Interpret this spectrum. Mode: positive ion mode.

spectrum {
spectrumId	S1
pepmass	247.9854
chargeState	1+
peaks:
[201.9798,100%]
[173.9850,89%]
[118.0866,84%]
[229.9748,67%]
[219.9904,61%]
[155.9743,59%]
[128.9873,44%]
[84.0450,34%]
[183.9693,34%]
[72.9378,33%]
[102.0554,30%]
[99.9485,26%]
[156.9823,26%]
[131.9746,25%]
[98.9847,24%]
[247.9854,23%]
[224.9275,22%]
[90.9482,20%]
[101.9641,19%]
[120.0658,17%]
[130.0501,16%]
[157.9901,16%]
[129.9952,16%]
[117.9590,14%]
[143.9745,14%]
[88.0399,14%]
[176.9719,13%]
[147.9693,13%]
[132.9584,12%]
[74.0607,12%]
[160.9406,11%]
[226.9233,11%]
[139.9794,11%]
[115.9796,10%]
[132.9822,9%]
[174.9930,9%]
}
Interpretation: Reads as inorganic or metal-containing ion. RT 18 s.

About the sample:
Organism: Homo sapiens
Mass spectrometer: Q Exactive
Study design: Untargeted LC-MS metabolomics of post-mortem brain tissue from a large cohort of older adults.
Sample metadata: material: brain tissue
Study: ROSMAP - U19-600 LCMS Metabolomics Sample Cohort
Keywords: brain
